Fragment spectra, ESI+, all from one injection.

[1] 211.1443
(211.144 0.47) precursor
(196.096 0.08)
(195.092 0.43)
(183.150 0.32) C10H19N2O+ loss of CO
(168.084 0.04)
(155.155 0.13) C9H19N2+ loss of C2O2
(155.080 0.14)
(154.074 0.87) C7H10N2O2+•
(153.065 0.13) C7H9N2O2+ loss of C4H10
(149.060 0.36)
(139.127 0.06)
(138.128 0.44) C9H16N+ loss of C2H3NO2
(137.072 0.05) C7H9N2O+ loss of C4H10O
(127.087 0.04)
(126.078 0.08)
(120.064 0.04)
(119.061 1.00)
(114.092 0.11) C6H12NO+ loss of C5H7NO
(109.064 0.04)
(106.037 0.07)
(105.035 0.71) C7H5O+
(98.060 0.35) C5H8NO+
(95.049 0.23) C6H7O+
(94.065 0.28) C6H8N+
(92.050 0.17) C6H6N+
(86.096 0.22) C5H12N+
(77.039 0.11) C6H5+
(70.065 0.31) C4H8N+
-> The ion is C11H19N2O2+. Class: Carboxylic acids and derivatives. A better scan would help confirm this. Estimated probability 0.98. Observed at 2.8 min.

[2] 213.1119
(211.150 0.04)
(167.070 0.39) C9H11O3+ loss of C2H6O
(163.078 0.04)
(152.048 0.04)
(151.071 0.04)
(151.040 0.05) C8H7O3+ loss of C3H10O
(149.060 0.34) C9H9O2+ loss of C2H8O2
(137.058 0.06)
(135.079 0.12)
(124.049 0.05)
(123.043 0.12) C7H7O2+ loss of C4H10O2
(122.029 0.04)
(121.063 0.04)
(119.050 0.04)
(107.087 0.04)
(107.050 0.19) C7H7O+
(106.040 0.15)
(105.073 0.04)
(105.033 1.00) C7H5O+
(95.049 0.11) C6H7O+
(91.054 0.04)
(84.960 0.04)
(79.055 0.09) C6H7+
(77.038 0.05) C6H5+
-> Likely formula C11H16O4 ([M+H]+, ion C11H17O4+). Estimated probability 0.85. Observed at 2.4 min.
Structure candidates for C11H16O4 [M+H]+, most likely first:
  4-(3-hydroxypropyl)-2,6-dimethoxyphenol, COc1cc(CCCO)cc(OC)c1O, p=10%
  2-[2-hydroxyethoxy(phenyl)methoxy]ethanol, OCCOC(OCCO)c1ccccc1, p=4%
  other, p=86%

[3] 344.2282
(327.204 0.08) C14H31O8+ loss of NH3
(243.056 0.03)
(239.148 0.04)
(185.080 0.10)
(181.052 0.03)
(180.044 0.02)
(177.113 0.11) C8H17O4+ from *CCOCCOCCOCCO
(164.080 0.17)
(163.076 1.00) C10H11O2+
(154.064 0.07)
(153.056 0.07) C8H9O3+
(149.062 0.03)
(137.060 0.04)
(134.089 0.05)
(133.086 0.31) C6H13O3+ from *CCOCCOCCO
(125.061 0.02)
(106.036 0.06)
(105.034 0.94) C7H5O+
(95.052 0.03)
(89.059 0.56) C4H9O2+ from *CCOCCO
(87.045 0.03)
-> Likely heptaethylene glycol, OCCOCCOCCOCCOCCOCCOCCO (C14H30O8, [M+NH4]+). Class: Organooxygen compounds. Estimated probability 0.88. Observed at 2.6 min.
Structure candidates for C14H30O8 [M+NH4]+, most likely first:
  heptaethylene glycol, OCCOCCOCCOCCOCCOCCOCCO, p=88%
  other, p=12%

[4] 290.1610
(245.157 0.15)
(244.156 1.00) C12H22NO4+ loss of CH2O2
(191.103 0.05)
(175.092 0.05)
(163.039 0.09)
(154.124 0.05) C9H16NO+
(149.096 0.08) C10H13O+
(144.104 0.48)
(126.090 0.06) C7H12NO+
(116.108 0.10) C6H14NO+
(105.033 0.05) C7H5O+
(101.061 0.12) C5H9O2+
(98.097 0.50) C6H12N+
(93.071 0.06) C7H9+
(88.040 0.83) C3H6NO2+
(73.029 0.08) C3H5O2+
-> Likely formula C13H23NO6 ([M+H]+, ion C13H24NO6+). Class: Carboxylic acids and derivatives. A better scan would help confirm this. Estimated probability 0.87. Observed at 2.8 min.

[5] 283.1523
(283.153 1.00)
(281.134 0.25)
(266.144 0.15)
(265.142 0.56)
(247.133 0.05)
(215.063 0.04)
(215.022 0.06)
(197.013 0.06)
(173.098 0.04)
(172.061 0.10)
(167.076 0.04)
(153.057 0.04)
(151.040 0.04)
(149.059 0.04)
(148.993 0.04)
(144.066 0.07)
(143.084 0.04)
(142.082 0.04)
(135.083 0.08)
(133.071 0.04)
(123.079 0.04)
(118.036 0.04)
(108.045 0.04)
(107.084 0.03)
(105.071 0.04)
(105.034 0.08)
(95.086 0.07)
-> Best ion formula, uncertain: C15H23O5+. A better scan would help confirm this. Observed at 2.8 min.

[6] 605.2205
(605.221 1.00) precursor
(590.199 0.04) C27H35NaO13+•
(495.151 0.03)
(446.187 0.03)
(445.183 0.16)
(444.180 0.03) C24H28O8+•
(405.190 0.04)
(366.139 0.06)
(365.136 0.28) C20H22NaO5+
(338.111 0.04)
(337.105 0.16) C18H18NaO5+
(307.151 0.05)
(295.151 0.03)
(293.137 0.09)
(292.130 0.02)
(291.120 0.28) C14H20NaO5+
(289.142 0.03)
(265.140 0.04) C13H22NaO4+
(265.105 0.04) C12H18NaO5+
(261.110 0.03) C13H18NaO4+
(249.113 0.08) C14H17O4+
(193.087 0.04) C11H13O3+
(189.054 0.03) C11H9O3+
(181.049 0.02)
(179.068 0.02) C8H12NaO3+
(167.072 0.08)
(163.078 0.05)
(151.041 0.02)
-> Likely Lyoniresinol 9'-glucoside, COc1cc(C2c3c(cc(OC)c(O)c3OC)CC(CO)C2COC2OC(CO)C(O)C(O)C2O)cc(OC)c1O or a close isomer (C28H38O13, [M+Na]+). Class: Lignan glycosides. Estimated probability 0.70. Observed at 3.1 min.
Structure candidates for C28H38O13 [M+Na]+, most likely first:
  Lyoniresinol 9'-glucoside, COc1cc(C2c3c(cc(OC)c(O)c3OC)CC(CO)C2COC2OC(CO)C(O)C(O)C2O)cc(OC)c1O, p=70%
  Lyoniresinol 9-glucoside, COc1cc(C2c3c(cc(OC)c(O)c3OC)CC(COC3OC(CO)C(O)C(O)C3O)C2CO)cc(OC)c1O, p=3%
  other, p=27%

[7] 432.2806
(416.260 0.04)
(415.253 0.16) C18H39O10+ loss of NH3
(371.231 0.05) C16H35O9+ from *OCCOCCOCCOCCOCCOCCOCCOCCO
(327.202 0.02)
(305.093 0.02)
(261.119 0.02)
(250.070 0.02)
(249.063 0.05)
(233.078 0.03)
(231.053 0.06)
(221.139 0.03)
(184.075 0.03)
(178.117 0.03)
(177.113 0.33) C8H17O4+ from *CCOCCOCCOCCO
(151.040 0.03)
(149.060 0.03)
(137.060 0.02)
(134.090 0.10)
(133.086 1.00) C6H13O3+ from *CCOCCOCCO
(103.078 0.02)
(90.064 0.03)
(89.060 0.69) C4H9O2+ from *CCOCCO
(87.045 0.05) C4H7O2+
-> Likely Nonaethylene glycol, OCCOCCOCCOCCOCCOCCOCCOCCOCCO (C18H38O10, [M+NH4]+). Class: Organooxygen compounds. Estimated probability 0.85. Observed at 3.0 min.
Structure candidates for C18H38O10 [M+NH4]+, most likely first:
  Nonaethylene glycol, OCCOCCOCCOCCOCCOCCOCCOCCOCCO, p=85%
  other, p=15%

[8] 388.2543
(386.166 0.06)
(371.229 0.13) C16H35O9+ loss of NH3
(327.203 0.06) C14H31O8+ from *OCCOCCOCCOCCOCCOCCOCCO
(285.077 0.03)
(279.086 0.03)
(233.076 0.03)
(215.024 0.03)
(209.154 0.02)
(200.133 0.03)
(195.123 0.04)
(178.115 0.03)
(177.112 0.21) C8H17O4+ from *CCOCCOCCOCCO
(174.114 0.03)
(149.098 0.03)
(149.060 0.03)
(135.093 0.02)
(134.090 0.04)
(133.086 0.86) C6H13O3+ from *CCOCCOCCO
(123.077 0.02)
(107.070 0.05) C4H11O3+ from *OCCOCCO
(105.034 0.03)
(90.063 0.03)
(89.060 1.00) C4H9O2+ from *CCOCCO
(87.044 0.04)
-> Likely Octaethylene glycol, OCCOCCOCCOCCOCCOCCOCCOCCO (C16H34O9, [M+NH4]+). Class: Organooxygen compounds. Estimated probability 0.87. Observed at 2.8 min.
Structure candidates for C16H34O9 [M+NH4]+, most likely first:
  Octaethylene glycol, OCCOCCOCCOCCOCCOCCOCCOCCO, p=87%
  other, p=13%

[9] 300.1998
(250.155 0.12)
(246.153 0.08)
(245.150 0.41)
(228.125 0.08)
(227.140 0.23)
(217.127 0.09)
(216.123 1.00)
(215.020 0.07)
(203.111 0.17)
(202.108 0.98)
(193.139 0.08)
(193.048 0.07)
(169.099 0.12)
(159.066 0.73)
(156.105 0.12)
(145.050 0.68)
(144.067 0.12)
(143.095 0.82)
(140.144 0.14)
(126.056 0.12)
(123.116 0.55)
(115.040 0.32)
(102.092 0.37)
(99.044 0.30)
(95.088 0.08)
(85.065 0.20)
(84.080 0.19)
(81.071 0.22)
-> By mass alone: 140.144 C9H18N+, 126.056 C6H8NO2+, 84.080 C5H10N+, 81.071 C6H9+. No confident formula. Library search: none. Observed at 2.9 min.

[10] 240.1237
(240.124 0.25) precursor
(207.139 0.03)
(161.097 0.02)
(149.096 0.03)
(127.059 0.02)
(126.055 1.00) C6H8NO2+
(123.083 0.04)
(111.031 0.10) C5H5NO2+•
(109.067 0.03)
(105.033 0.10) C7H5O+
(99.044 0.02)
(95.050 0.04)
-> Likely formula C12H17NO4 ([M+H]+, ion C12H18NO4+). Estimated probability 0.74. Observed at 2.8 min.

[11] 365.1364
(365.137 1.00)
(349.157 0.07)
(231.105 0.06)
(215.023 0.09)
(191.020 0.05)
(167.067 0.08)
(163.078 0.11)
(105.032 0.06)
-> The ion is C20H22NaO5+. Another ion of the same compound would help confirm this. Observed at 2.9 min.

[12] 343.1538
(243.052 0.02)
(215.026 0.03)
(185.081 0.25) C9H13O4+
(181.049 0.11) C9H9O4+
(164.080 0.09)
(163.076 0.97) C10H11O2+
(154.062 0.13) C8H10O3+•
(153.055 0.18) C8H9O3+
(149.060 0.04) C9H9O2+
(137.059 0.02)
(125.061 0.03)
(106.037 0.10)
(105.034 1.00) C7H5O+
(95.048 0.04) C6H7O+
-> [M+H]+ of C20H22O5; best candidate, uncertain: Di(propylene glycol) dibenzoate, CC(COCC(C)OC(=O)c1ccccc1)OC(=O)c1ccccc1. Class: Benzene and substituted derivatives. Estimated probability 0.58. Observed at 2.3 min.
Structure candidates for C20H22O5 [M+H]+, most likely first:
  Di(propylene glycol) dibenzoate, CC(COCC(C)OC(=O)c1ccccc1)OC(=O)c1ccccc1, p=58%
  2-(2-benzoyloxypropoxy)propyl benzoate, CC(COC(=O)c1ccccc1)OCC(C)OC(=O)c1ccccc1, p=11%
  3-(3-benzoyloxypropoxy)propyl benzoate, O=C(OCCCOCCCOC(=O)c1ccccc1)c1ccccc1, p=10%
  2-(1-benzoyloxypropan-2-yloxy)propyl benzoate, CC(COC(=O)c1ccccc1)OC(C)COC(=O)c1ccccc1, p=9%
  other, p=12%

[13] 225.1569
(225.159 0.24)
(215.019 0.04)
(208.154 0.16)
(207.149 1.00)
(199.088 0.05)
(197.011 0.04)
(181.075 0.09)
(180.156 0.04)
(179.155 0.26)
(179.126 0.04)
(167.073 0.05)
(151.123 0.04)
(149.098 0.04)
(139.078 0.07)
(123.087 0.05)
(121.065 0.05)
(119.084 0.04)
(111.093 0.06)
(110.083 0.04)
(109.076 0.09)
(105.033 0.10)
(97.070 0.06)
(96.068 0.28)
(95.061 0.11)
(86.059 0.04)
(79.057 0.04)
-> No confident formula. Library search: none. Observed at 2.8 min.

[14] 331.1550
(271.052 0.02)
(255.097 0.02)
(249.113 0.08) C14H17O4+ loss of C5H6O
(227.105 0.03)
(225.092 0.02)
(223.071 0.03)
(219.100 0.04)
(204.080 0.02)
(193.096 0.02)
(189.091 0.05) C12H13O2+
(187.077 0.07) C12H11O2+
(181.086 0.03)
(181.053 0.03)
(177.006 0.05)
(167.071 0.12) C9H11O3+
(163.076 0.02)
(159.083 0.03)
(158.996 0.05)
(157.067 0.03)
(151.075 0.04) C9H11O2+
(150.064 0.11)
(149.060 1.00) C9H9O2+
(137.060 0.07) C8H9O2+
(134.998 0.03)
(129.070 0.04)
(116.985 0.07)
(105.033 0.27) C7H5O+
(98.975 0.17)
-> Likely formula C19H22O5 ([M+H]+, ion C19H23O5+). A better scan would help confirm this. Estimated probability 0.83. Observed at 3.1 min.

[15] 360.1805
(226.107 0.04) C11H16NO4+
(217.076 0.05)
(215.021 0.06)
(197.010 0.04)
(182.054 0.08)
(181.050 0.75) C9H9O4+
(167.071 0.14) C9H11O3+
(164.078 0.09)
(163.076 1.00) C10H11O2+
(163.039 0.05) C9H7O3+
(153.054 0.07) C8H9O3+
(149.059 0.04) C9H9O2+
(140.049 0.09)
(137.058 0.05)
(105.033 0.88) C7H5O+
-> [M+NH4]+ of C20H22O5; best candidate, uncertain: Di(propylene glycol) dibenzoate, CC(COCC(C)OC(=O)c1ccccc1)OC(=O)c1ccccc1. Estimated probability 0.60. Observed at 2.3 min.
Structure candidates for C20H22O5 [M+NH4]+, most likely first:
  Di(propylene glycol) dibenzoate, CC(COCC(C)OC(=O)c1ccccc1)OC(=O)c1ccccc1, p=60%
  3-(3-benzoyloxypropoxy)propyl benzoate, O=C(OCCCOCCCOC(=O)c1ccccc1)c1ccccc1, p=11%
  2-(2-benzoyloxypropoxy)propyl benzoate, CC(COC(=O)c1ccccc1)OCC(C)OC(=O)c1ccccc1, p=11%
  other, p=18%

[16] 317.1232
(263.092 0.05) C14H15O5+ loss of 3 H2O
(235.097 0.03)
(221.081 0.03)
(220.074 0.03)
(209.081 0.10) C11H13O4+
(205.049 0.03)
(204.080 0.03)
(198.085 0.03)
(197.081 0.25) C10H13O4+
(195.063 0.05)
(194.058 0.28) C10H10O4+•
(192.078 0.03)
(191.071 0.03)
(185.081 0.02)
(183.062 0.04)
(182.057 0.26) C9H10O4+•
(181.086 0.05) C10H13O3+
(179.034 0.06)
(178.063 0.15) C10H10O3+•
(170.058 0.04)
(167.070 0.12) C9H11O3+
(166.062 0.04)
(153.054 0.04)
(152.047 0.05)
(150.064 0.10)
(149.060 1.00) C9H9O2+
(106.037 0.02)
(105.033 0.33) C7H5O+
-> Best ion formula, uncertain: C14H21O8+. This spectrum alone may not be enough to confirm it. Estimated probability 0.66. Observed at 2.5 min.

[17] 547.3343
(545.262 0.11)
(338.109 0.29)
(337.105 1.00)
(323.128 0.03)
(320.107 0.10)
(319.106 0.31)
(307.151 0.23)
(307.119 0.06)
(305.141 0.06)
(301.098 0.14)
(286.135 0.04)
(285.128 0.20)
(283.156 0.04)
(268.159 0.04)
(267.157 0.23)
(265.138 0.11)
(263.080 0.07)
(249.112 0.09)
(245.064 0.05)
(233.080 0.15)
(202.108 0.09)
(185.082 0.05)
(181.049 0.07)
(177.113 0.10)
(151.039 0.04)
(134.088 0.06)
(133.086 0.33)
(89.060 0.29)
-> The ion is C24H51O13+. Much of the strong signal is not assigned to this ion. Observed at 3.3 min.

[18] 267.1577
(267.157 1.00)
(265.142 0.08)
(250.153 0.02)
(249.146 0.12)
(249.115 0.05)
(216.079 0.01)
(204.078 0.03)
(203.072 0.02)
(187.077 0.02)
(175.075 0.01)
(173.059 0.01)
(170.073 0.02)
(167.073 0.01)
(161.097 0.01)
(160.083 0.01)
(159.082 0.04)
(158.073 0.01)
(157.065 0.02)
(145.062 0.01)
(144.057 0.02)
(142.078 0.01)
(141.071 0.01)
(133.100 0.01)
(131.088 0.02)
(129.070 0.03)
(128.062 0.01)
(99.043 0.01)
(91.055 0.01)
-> Likely formula C13H24O4 ([M+Na]+, ion C13H24NaO4+). Observed at 3.3 min.

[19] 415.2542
(413.217 0.08)
(413.181 0.08)
(305.092 0.06)
(249.069 0.06)
(247.027 0.07)
(241.104 0.06)
(240.131 0.05)
(239.126 0.23)
(239.074 0.06)
(233.082 0.08)
(231.055 0.11)
(229.087 0.05)
(207.100 0.06)
(202.106 0.13)
(197.079 0.05)
(177.113 0.19) C8H17O4+ from *CCOCCOCCOCCO
(167.071 0.07) C9H11O3+
(159.072 0.06)
(151.078 0.07)
(149.062 0.08)
(145.051 0.05)
(133.087 0.86) C6H13O3+ from *CCOCCOCCO
(105.034 0.07) C7H5O+
(89.060 1.00) C4H9O2+ from *CCOCCO
(87.045 0.05) C4H7O2+
-> Likely Nonaethylene glycol, OCCOCCOCCOCCOCCOCCOCCOCCOCCO (C18H38O10, [M+H]+). Class: Organooxygen compounds. Estimated probability 0.81. Observed at 3.0 min.
Structure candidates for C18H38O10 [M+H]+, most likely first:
  Nonaethylene glycol, OCCOCCOCCOCCOCCOCCOCCOCCOCCO, p=81%
  other, p=19%

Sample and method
Sample origin: Homo sapiens
MS platform: maXis
Preparation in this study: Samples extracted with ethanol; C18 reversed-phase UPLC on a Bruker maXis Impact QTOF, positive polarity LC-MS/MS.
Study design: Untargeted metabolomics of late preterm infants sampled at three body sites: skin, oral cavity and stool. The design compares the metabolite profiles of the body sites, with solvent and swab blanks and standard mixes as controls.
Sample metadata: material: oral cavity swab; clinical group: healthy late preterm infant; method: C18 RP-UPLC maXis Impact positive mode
